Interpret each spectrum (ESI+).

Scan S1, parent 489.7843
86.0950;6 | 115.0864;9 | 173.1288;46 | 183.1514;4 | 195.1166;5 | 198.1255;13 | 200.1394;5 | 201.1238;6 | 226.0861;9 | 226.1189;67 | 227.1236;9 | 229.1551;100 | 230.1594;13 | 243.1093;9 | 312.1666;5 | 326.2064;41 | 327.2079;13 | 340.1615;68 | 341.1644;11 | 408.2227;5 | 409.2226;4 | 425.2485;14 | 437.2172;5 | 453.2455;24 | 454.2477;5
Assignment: Small ions: 115.0864 C5H11N2O+, 86.0950 C5H12N+. Elutes at 4.4 min.

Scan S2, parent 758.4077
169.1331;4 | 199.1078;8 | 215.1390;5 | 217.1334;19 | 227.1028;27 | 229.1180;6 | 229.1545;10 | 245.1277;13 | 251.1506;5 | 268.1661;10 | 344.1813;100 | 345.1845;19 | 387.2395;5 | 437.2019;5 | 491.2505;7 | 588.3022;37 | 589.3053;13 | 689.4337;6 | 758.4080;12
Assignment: Likely formula C37H55N7O10 ([M+H]+, ion C37H56N7O10+). Elutes at 4.4 min.
Candidates for C37H55N7O10 [M+H]+, with the chance of each: CC(NC(=O)C(N)C(C)C)C(=O)N1CCCC1C(=O)NC(Cc1ccccc1)C(=O)N1CCCC1C(=O)NC(CCC(=O)O)C(=O)NC(C(=O)O)C(C)C (in silico) 22%; none of these 78%
Assigned peaks: 169.1331 C9H17N2O+; 199.1078 C9H15N2O3+; 215.1390 C10H19N2O3+; 217.1334 C13H17N2O+; 229.1545 C11H21N2O3+; 245.1277 C14H17N2O2+; 758.4080 precursor

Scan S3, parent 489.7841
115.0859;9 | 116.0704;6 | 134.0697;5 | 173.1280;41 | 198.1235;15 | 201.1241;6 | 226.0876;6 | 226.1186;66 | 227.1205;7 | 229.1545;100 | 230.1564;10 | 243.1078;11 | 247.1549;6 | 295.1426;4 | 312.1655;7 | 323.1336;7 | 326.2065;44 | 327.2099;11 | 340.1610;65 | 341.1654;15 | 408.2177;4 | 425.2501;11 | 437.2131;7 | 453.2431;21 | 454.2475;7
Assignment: Small ions: 116.0704 C5H10NO2+, 115.0859 C5H11N2O+. Elutes at 4.5 min.

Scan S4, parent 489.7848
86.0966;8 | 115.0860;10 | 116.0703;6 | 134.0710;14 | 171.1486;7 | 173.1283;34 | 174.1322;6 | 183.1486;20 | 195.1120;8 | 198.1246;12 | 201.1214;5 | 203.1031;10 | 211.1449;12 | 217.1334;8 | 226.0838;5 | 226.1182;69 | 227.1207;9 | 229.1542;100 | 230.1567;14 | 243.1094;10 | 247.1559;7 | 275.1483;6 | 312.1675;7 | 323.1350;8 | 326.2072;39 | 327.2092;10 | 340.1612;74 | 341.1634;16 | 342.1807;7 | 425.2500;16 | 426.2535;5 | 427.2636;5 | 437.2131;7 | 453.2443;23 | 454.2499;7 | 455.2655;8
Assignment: Small ions: 116.0703 C5H10NO2+, 115.0860 C5H11N2O+, 86.0966 C5H12N+. Elutes at 4.5 min.

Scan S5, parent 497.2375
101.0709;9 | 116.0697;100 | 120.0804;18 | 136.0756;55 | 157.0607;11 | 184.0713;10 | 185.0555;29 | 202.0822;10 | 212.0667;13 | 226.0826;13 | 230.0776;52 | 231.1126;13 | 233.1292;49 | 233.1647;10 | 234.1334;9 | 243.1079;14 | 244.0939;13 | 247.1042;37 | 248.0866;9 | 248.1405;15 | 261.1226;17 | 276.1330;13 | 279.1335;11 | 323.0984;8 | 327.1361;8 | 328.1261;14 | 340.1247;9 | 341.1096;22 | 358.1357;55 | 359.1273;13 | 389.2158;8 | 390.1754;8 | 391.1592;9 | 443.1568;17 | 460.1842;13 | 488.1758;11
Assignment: Small ions: 120.0804 C8H10N+, 116.0697 C5H10NO2+, 101.0709 C4H9N2O+. Possible markers: 120.0804 (phenylalanine immonium). Elutes at 4.5 min.

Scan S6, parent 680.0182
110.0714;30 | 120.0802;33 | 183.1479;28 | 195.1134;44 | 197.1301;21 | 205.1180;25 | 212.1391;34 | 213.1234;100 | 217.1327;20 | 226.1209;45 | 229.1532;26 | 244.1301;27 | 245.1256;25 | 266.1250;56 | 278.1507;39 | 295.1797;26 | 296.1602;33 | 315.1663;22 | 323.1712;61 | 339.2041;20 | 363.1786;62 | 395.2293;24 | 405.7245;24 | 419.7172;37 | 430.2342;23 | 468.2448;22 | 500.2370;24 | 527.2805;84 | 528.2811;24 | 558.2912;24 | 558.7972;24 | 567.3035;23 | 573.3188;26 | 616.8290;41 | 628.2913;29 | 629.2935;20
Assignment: Small ions: 120.0802 C8H10N+. Possible markers: 120.0802 (phenylalanine immonium). Elutes at 4.6 min.

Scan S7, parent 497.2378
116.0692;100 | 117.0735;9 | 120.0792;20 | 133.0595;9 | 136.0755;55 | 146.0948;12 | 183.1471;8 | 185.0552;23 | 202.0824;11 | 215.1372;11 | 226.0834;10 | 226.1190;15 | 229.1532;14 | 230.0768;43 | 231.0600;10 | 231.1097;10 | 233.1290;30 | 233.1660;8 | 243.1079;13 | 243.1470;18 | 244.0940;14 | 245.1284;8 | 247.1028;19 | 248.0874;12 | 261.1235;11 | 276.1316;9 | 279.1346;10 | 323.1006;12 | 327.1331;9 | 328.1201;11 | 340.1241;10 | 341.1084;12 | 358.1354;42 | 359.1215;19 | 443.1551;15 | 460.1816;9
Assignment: Small ions: 116.0692 C5H10NO2+. Elutes at 4.6 min.

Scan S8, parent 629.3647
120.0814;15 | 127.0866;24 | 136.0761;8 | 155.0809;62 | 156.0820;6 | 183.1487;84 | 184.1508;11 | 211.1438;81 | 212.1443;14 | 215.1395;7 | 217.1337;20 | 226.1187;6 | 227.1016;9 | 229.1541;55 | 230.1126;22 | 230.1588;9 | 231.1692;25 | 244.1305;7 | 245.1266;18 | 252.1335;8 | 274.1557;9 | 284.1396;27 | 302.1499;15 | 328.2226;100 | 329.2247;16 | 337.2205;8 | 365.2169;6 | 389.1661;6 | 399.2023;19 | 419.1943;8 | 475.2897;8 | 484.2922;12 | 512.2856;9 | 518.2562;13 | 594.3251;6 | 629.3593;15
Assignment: Tentatively CCC(C)C(NC(=O)C1CCCN1C(=O)C(Cc1ccccc1)NC(=O)C1CCCN1C(=O)CN)C(=O)NC(C(=O)O)C(C)C or a related isomer (C32H48N6O7, [M+H]+). Likely class: Polypeptides. Elutes at 4.7 min.
Candidates for C32H48N6O7 [M+H]+, with the chance of each: CCC(C)C(NC(=O)C1CCCN1C(=O)C(Cc1ccccc1)NC(=O)C1CCCN1C(=O)CN)C(=O)NC(C(=O)O)C(C)C 42%; CC(C)CC(NC(=O)C1CCCN1C(=O)C(Cc1ccccc1)NC(=O)C1CCCN1C(=O)CN)C(=O)NC(C(=O)O)C(C)C (in silico) 7%; none of these 51%
Assigned peaks: 120.0814 C8H10N+; 127.0866 C6H11N2O+; 136.0761 C8H10NO+; 155.0809 C7H11N2O2+; 183.1487 C10H19N2O+; 211.1438 C11H19N2O2+; 215.1395 C10H19N2O3+; 217.1337 C13H17N2O+; 229.1541 C11H21N2O3+; 230.1126 C9H16N3O4+; 231.1692 C11H23N2O3+; 245.1266 C14H17N2O2+; 252.1335 C12H18N3O3+; 365.2169 C18H29N4O4+; 389.1661 C20H25N2O6+; 399.2023 C21H27N4O4+; 512.2856 C27H38N5O5+; 518.2562 C25H36N5O7+; 594.3251 C32H44N5O6+ (loss of H2O + NH3); 629.3593 precursor

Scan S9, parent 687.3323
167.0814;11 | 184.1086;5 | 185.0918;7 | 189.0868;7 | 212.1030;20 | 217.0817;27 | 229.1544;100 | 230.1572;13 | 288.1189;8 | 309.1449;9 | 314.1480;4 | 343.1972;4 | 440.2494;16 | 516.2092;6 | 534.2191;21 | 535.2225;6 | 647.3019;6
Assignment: No confident match or formula. Elutes at 4.7 min.

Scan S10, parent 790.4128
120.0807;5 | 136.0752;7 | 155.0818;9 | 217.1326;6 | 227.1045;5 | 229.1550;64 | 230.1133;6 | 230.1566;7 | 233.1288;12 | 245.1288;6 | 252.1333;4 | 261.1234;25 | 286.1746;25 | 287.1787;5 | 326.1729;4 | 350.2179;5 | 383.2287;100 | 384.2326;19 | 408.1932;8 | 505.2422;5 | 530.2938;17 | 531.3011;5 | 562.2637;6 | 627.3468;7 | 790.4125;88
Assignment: Likely CCC(C)C(NC(=O)C1CCCN1C(=O)CNC(=O)C1CCCN1C(=O)C(Cc1ccccc1)NC(=O)C1CCCN1C(=O)C(N)Cc1ccc(O)cc1)C(=O)O or a close isomer (C41H55N7O9, [M+H]+). Elutes at 4.7 min.
Candidates for C41H55N7O9 [M+H]+, with the chance of each: CCC(C)C(NC(=O)C1CCCN1C(=O)CNC(=O)C1CCCN1C(=O)C(Cc1ccccc1)NC(=O)C1CCCN1C(=O)C(N)Cc1ccc(O)cc1)C(=O)O 71%; none of these 29%
Assigned peaks: 120.0807 C8H10N+; 136.0752 C8H10NO+; 155.0818 C7H11N2O2+; 217.1326 C13H17N2O+; 229.1550 C11H21N2O3+; 233.1288 C13H17N2O2+; 245.1288 C14H17N2O2+; 252.1333 C12H18N3O3+; 261.1234 C14H17N2O3+; 790.4125 precursor

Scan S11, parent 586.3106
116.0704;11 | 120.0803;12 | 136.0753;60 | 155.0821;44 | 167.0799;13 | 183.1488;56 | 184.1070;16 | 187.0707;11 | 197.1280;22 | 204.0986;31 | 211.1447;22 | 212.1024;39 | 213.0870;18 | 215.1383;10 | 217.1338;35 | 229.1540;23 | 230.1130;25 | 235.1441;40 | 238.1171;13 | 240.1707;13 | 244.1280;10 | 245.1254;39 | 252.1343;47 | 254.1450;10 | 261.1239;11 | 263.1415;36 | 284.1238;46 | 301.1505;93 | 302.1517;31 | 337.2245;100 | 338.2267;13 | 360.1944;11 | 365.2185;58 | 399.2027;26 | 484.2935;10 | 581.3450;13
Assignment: Tentative composition C26H44N5O10+. The call may need more than this one scan. Elutes at 4.8 min.
Assigned peaks: 116.0704 C5H10NO2+; 120.0803 C8H10N+; 136.0753 C8H10NO+; 155.0821 C7H11N2O2+; 167.0799 C8H11N2O2+; 183.1488 C10H19N2O+; 184.1070 C8H14N3O2+; 187.0707 C7H11N2O4+; 197.1280 C10H17N2O2+; 211.1447 C11H19N2O2+; 212.1024 C9H14N3O3+; 213.0870 C9H13N2O4+; 215.1383 C10H19N2O3+; 217.1338 C13H17N2O+; 229.1540 C11H21N2O3+; 230.1130 C9H16N3O4+; 235.1441 C13H19N2O2+; 238.1171 C11H16N3O3+; 244.1280 C10H18N3O4+; 254.1450 C7H20N5O5+; 263.1415 C19H19O+; 284.1238 C12H18N3O5+; 337.2245 C17H29N4O3+

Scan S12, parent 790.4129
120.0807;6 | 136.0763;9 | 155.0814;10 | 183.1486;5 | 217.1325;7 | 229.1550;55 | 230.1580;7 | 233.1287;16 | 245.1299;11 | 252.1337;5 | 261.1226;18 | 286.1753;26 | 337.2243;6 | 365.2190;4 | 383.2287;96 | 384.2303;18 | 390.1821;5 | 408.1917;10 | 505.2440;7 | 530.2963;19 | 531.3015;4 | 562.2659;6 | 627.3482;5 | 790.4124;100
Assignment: Likely CCC(C)C(NC(=O)C1CCCN1C(=O)CNC(=O)C1CCCN1C(=O)C(Cc1ccccc1)NC(=O)C1CCCN1C(=O)C(N)Cc1ccc(O)cc1)C(=O)O or a close isomer (C41H55N7O9, [M+H]+). Elutes at 4.8 min.
Candidates for C41H55N7O9 [M+H]+, with the chance of each: CCC(C)C(NC(=O)C1CCCN1C(=O)CNC(=O)C1CCCN1C(=O)C(Cc1ccccc1)NC(=O)C1CCCN1C(=O)C(N)Cc1ccc(O)cc1)C(=O)O 72%; none of these 28%
Assigned peaks: 120.0807 C8H10N+; 136.0763 C8H10NO+; 155.0814 C7H11N2O2+; 183.1486 C10H19N2O+; 217.1325 C13H17N2O+; 229.1550 C11H21N2O3+; 233.1287 C13H17N2O2+; 245.1299 C19H17+; 252.1337 C12H18N3O3+; 261.1226 C14H17N2O3+; 562.2659 C30H36N5O6+; 790.4124 precursor

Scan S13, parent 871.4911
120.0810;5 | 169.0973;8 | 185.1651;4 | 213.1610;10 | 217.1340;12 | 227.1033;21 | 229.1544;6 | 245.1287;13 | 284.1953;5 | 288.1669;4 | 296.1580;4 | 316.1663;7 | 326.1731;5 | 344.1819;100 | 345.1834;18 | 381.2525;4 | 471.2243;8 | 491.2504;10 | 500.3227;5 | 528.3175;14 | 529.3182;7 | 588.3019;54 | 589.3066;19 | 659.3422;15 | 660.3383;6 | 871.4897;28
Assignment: Likely formula C43H66N8O11 ([M+H]+, ion C43H67N8O11+). Elutes at 4.8 min.
Assigned peaks: 120.0810 C8H10N+; 169.0973 C8H13N2O2+; 185.1651 C10H21N2O+; 213.1610 C16H21+; 217.1340 C13H17N2O+; 229.1544 C11H21N2O3+; 284.1953 C14H26N3O3+; 660.3383 C35H50NO11+; 871.4897 precursor

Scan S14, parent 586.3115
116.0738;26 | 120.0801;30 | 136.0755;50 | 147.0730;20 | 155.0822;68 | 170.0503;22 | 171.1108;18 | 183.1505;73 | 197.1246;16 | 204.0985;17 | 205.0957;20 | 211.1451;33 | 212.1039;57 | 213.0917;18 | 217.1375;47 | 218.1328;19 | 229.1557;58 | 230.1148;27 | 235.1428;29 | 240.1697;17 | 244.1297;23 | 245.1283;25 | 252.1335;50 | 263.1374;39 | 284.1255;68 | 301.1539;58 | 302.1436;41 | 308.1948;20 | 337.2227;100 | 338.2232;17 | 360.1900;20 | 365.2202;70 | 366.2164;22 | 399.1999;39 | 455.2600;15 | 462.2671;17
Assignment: Tentative composition C26H44N5O10+. The call may need more than this one scan. Elutes at 4.8 min.
Assigned peaks: 120.0801 C8H10N+; 136.0755 C8H10NO+; 197.1246 C5H17N4O4+; 205.0957 C11H13N2O2+; 213.0917 C14H13O2+; 235.1428 C13H19N2O2+; 240.1697 C12H22N3O2+; 245.1283 C14H17N2O2+; 252.1335 C12H18N3O3+; 263.1374 C14H19N2O3+; 284.1255 C17H18NO3+; 301.1539 C17H21N2O3+; 308.1948 C16H26N3O3+; 360.1900 C19H26N3O4+; 365.2202 C23H29N2O2+; 399.1999 C20H31O8+

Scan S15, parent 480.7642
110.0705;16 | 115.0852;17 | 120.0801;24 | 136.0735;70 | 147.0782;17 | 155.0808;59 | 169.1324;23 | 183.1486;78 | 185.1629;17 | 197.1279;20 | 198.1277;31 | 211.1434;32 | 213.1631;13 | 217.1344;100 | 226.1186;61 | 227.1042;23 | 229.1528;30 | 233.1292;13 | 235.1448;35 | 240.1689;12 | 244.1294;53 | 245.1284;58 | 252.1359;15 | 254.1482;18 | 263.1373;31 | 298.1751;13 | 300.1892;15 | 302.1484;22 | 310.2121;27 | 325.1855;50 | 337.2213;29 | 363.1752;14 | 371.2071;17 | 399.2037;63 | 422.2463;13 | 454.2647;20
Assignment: Small ions: 120.0801 C8H10N+, 115.0852 C5H11N2O+. Possible markers: 120.0801 (phenylalanine immonium). Elutes at 4.8 min.

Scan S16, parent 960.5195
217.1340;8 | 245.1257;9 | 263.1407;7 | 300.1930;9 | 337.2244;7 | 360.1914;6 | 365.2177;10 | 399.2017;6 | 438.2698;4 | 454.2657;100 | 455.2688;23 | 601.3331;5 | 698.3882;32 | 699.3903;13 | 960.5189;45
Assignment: Likely formula C49H69N9O11 ([M+H]+, ion C49H70N9O11+). Elutes at 4.8 min.
Assigned peaks: 217.1340 C13H17N2O+; 263.1407 C19H19O+; 960.5189 precursor

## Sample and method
Source: Staphylococcus aureus
Mass spectrometer: impact
Study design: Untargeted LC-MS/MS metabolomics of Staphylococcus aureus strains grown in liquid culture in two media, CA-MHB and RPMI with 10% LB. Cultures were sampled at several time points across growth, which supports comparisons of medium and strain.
Run details: method: positive polarity, MS2; medium: CA-MHB; strain: LAC; time: 1.0 h
Data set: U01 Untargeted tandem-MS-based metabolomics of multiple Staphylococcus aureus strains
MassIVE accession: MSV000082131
